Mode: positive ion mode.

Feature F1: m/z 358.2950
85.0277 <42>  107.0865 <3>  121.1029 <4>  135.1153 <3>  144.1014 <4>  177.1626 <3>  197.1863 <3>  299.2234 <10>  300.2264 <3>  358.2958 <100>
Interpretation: Ion formula C20H40NO4+; adduct and structure open. This scan alone may not settle the call. Estimated probability 0.95. Retention 350 s.
Peaks: 358.2958 C20H40NO4+ (precursor); 177.1626 C13H21+; 144.1014 C7H14NO2+; 135.1153 C10H15+; 85.0277 C4H5O2+

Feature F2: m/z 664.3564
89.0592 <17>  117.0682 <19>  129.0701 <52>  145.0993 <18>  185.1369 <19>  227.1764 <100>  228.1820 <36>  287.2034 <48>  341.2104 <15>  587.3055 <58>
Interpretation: Ion formula probably C31H54NO14+. Another ion of the same compound would help confirm this. Retention 351 s.

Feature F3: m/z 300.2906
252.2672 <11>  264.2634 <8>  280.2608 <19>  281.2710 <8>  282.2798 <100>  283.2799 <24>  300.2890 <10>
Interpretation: Ion formula C18H38NO2+; adduct and structure open. This scan alone may not settle the call. Retention 351 s.

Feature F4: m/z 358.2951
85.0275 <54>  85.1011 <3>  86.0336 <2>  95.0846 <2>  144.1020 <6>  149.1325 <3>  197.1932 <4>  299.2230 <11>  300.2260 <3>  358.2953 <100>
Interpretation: Ion formula C20H40NO4+; adduct and structure open. This scan alone may not settle the call. Estimated probability 0.95. Retention 352 s.
Peaks: 358.2953 C20H40NO4+ (precursor); 149.1325 C11H17+; 144.1020 C7H14NO2+; 95.0846 C7H11+; 85.1011 C6H13+; 85.0275 C4H5O2+

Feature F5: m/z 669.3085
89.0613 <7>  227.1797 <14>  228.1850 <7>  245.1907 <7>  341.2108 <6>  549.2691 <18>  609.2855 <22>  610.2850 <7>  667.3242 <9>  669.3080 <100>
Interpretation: Ion formula probably C31H50NaO14+. Retention 352 s.

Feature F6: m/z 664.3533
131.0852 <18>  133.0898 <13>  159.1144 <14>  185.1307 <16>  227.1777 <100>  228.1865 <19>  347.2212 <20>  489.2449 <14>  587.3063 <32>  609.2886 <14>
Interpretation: Ion formula probably C31H54NO14+. Another ion of the same compound would help confirm this. Estimated probability 0.79. Retention 352 s.
Peaks: 347.2212 C21H31O4+; 228.1865 C17H24+•; 227.1777 C17H23+; 131.0852 C10H11+

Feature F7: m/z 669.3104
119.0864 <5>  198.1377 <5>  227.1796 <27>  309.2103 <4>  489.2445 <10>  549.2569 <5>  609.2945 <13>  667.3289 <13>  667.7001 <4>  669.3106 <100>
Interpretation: Ion formula probably C31H50NaO14+. This scan alone may not settle the call. Retention 353 s.

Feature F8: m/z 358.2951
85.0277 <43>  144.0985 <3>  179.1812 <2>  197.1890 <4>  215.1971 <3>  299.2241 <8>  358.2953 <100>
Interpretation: Ion formula C20H40NO4+; adduct and structure open. This scan alone may not settle the call. Estimated probability 0.95. Retention 353 s.
Peaks: 358.2953 C20H40NO4+ (precursor); 197.1890 C13H25O+; 85.0277 C4H5O2+

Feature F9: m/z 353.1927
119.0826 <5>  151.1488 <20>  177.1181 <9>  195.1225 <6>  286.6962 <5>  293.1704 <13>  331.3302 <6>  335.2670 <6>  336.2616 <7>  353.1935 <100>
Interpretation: Ion formula probably C17H30NaO6+. This scan alone may not settle the call. Retention 354 s.

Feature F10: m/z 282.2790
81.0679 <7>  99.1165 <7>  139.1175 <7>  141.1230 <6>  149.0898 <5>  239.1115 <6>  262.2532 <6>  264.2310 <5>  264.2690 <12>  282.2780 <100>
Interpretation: Ion formula C18H36NO+; adduct and structure open. Possibly formed in the source. Retention 354 s.

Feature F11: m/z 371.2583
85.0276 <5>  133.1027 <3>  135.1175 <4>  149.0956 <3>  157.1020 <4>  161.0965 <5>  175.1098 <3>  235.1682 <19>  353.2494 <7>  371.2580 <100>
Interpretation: Ion formula C24H35O3+; adduct and structure open. This scan alone may not settle the call. Estimated probability 0.97. Retention 355 s.
Peaks: 371.2580 C24H35O3+ (precursor); 235.1682 C15H23O2+; 161.0965 C11H13O+; 149.0956 C10H13O+; 85.0276 C4H5O2+

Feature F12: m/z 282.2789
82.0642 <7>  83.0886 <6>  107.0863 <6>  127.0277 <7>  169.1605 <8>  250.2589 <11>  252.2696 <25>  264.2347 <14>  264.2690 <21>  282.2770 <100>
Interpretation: Ion formula C18H36NO+; adduct and structure open. Possibly formed in the source. Retention 355 s.

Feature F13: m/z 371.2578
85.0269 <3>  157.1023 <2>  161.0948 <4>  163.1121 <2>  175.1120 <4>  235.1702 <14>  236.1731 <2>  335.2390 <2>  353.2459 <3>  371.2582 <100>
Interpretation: Ion formula C24H35O3+; adduct and structure open. This scan alone may not settle the call. Retention 356 s.

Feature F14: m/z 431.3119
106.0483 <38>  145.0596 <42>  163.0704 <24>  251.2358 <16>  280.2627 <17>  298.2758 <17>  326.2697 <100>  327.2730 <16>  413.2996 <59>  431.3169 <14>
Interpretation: Ion formula probably C22H43N2O6+. This scan alone may not settle the call. Retention 358 s.

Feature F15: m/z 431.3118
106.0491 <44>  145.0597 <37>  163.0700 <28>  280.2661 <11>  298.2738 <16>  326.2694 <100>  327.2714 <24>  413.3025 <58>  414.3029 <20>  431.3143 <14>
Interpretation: Ion formula probably C22H43N2O6+. This scan alone may not settle the call. Retention 359 s.

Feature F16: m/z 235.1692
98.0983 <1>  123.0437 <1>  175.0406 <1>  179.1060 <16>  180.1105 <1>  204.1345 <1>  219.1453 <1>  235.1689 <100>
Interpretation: Ion C15H23O2+, likely [M+H]+ of C15H22O2; structure open. This scan alone may not settle the call. Estimated probability 0.83. Retention 360 s.
Peaks: 235.1689 C15H23O2+ (precursor); 179.1060 C11H15O2+; 123.0437 C7H7O2+

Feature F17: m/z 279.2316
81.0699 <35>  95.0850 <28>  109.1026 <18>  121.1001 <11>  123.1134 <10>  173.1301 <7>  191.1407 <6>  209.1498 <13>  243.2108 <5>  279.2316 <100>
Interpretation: Ion formula C18H31O2+; adduct and structure open. This scan alone may not settle the call. Retention 361 s.

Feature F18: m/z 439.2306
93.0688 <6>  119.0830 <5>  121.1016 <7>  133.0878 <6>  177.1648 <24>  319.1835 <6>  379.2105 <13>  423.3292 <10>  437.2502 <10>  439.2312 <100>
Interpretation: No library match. No formula scored well. Retention 361 s.

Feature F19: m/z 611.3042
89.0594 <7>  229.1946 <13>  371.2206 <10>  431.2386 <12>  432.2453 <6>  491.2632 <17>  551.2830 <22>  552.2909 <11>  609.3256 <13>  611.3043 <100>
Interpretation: Ion formula probably C29H48NaO12+. This scan alone may not settle the call. Estimated probability 0.80. Retention 362 s.
Peaks: 611.3043 C29H48NaO12+ (precursor); 552.2909 C29H44O10+•; 551.2830 C29H43O10+; 491.2632 C27H39O8+; 432.2453 C23H37NaO6+•; 431.2386 C23H36NaO6+; 229.1946 C17H25+; 89.0594 C4H9O2+

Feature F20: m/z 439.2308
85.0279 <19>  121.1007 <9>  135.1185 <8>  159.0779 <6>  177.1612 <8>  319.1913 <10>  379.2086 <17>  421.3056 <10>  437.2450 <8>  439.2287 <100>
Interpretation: Ion formula probably C21H36NaO8+. Retention 362 s.

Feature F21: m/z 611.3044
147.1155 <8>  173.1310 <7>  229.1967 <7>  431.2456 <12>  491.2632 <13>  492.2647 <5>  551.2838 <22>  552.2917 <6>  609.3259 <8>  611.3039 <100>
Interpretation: Ion formula probably C29H48NaO12+. This scan alone may not settle the call. Estimated probability 0.77. Retention 363 s.
Peaks: 611.3039 C29H48NaO12+ (precursor); 552.2917 C29H44O10+•; 551.2838 C29H43O10+; 491.2632 C27H39O8+; 431.2456 C18H39O11+; 173.1310 C13H17+; 147.1155 C11H15+

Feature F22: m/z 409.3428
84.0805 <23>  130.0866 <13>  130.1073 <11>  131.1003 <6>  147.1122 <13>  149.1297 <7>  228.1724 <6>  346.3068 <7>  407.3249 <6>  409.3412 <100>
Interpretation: Likely the lipid FA 18:2 amide of lysine (C24H44N2O3, [M+H]+). Retention 363 s.

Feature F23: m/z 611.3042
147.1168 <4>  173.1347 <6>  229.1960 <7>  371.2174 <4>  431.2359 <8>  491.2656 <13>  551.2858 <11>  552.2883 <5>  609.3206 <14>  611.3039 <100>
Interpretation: Ion formula probably C29H48NaO12+. This scan alone may not settle the call. Retention 364 s.

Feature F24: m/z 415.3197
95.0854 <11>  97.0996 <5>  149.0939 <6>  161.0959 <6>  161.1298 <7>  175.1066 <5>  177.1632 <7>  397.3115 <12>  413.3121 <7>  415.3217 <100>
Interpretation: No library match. No formula scored well. Fragments with one fitting formula: 95.0854 C7H11+. Retention 364 s.

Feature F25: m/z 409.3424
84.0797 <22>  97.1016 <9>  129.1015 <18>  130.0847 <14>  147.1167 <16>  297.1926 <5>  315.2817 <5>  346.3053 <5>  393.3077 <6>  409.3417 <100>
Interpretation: Tentatively the lipid FA 18:2 amide of lysine (C24H44N2O3, [M+H]+). Retention 364 s.

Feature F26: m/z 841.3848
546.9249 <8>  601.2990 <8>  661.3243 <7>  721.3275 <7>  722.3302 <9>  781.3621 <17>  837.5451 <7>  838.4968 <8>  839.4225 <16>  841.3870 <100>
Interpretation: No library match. No formula scored well. Neutral losses: C2H4O2 to 781.3621. Retention 365 s.

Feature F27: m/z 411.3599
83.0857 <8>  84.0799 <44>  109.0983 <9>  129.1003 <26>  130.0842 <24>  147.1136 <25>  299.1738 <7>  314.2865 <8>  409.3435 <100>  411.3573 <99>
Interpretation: Ion formula C24H47N2O3+; adduct and structure open. This scan alone may not settle the call. Retention 366 s.

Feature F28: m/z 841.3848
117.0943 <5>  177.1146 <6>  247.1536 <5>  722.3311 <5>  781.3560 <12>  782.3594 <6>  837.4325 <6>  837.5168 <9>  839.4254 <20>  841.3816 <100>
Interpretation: Ion formula probably C39H62NaO18+. Another ion of the same compound would help confirm this. Retention 367 s.

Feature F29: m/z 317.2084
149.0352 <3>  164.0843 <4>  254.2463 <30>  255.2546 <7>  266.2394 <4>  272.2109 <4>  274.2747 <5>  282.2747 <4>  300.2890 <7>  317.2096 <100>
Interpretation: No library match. No formula scored well. Retention 368 s.

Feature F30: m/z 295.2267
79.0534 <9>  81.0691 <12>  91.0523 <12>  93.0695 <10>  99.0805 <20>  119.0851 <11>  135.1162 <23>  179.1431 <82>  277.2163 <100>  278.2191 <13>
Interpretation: Tentatively the lipid FA 18:3;O (C18H30O3, [M+H]+). Estimated probability 0.51. Retention 368 s.
Peaks: 179.1431 C12H19O+; 135.1162 C10H15+; 119.0851 C9H11+; 99.0805 C6H11O+; 93.0695 C7H9+; 81.0691 C6H9+; 79.0534 C6H7+

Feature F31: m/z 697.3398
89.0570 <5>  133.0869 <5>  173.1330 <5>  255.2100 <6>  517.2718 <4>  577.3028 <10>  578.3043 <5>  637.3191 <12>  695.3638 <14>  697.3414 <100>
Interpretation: Ion formula probably C33H54NaO14+. This scan alone may not settle the call. Retention 369 s.

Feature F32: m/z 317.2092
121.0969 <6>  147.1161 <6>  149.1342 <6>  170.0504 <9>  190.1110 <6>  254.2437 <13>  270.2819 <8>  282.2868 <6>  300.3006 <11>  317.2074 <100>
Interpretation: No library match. No formula scored well. Fragments with one fitting formula: 147.1161 C11H15+. Retention 369 s.

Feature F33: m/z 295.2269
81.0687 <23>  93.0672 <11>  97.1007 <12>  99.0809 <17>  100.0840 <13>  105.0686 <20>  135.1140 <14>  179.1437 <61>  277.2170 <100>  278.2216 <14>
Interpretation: Ion formula C18H31O3+; adduct and structure open. Retention 369 s.

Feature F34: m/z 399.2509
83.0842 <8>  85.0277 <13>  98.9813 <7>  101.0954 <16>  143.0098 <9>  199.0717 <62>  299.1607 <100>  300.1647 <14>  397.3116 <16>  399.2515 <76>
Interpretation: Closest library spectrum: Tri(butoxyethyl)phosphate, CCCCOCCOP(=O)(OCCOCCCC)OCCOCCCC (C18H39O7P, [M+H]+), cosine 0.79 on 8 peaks; too weak to name it. Tentative formulas, best first: C18H40O7P+ (50% of fragment height). Fragments with one fitting formula: 101.0954 C6H13O+, 85.0277 C4H5O2+. Retention 370 s.

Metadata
Species: Homo sapiens
Instrument: maXis impact HD
Material: stool (fecal swab)
Method: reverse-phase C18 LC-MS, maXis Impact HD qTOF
Extract: 90% ethanol-water
Project: American Gut Phase 1 - Metabolomics
MassIVE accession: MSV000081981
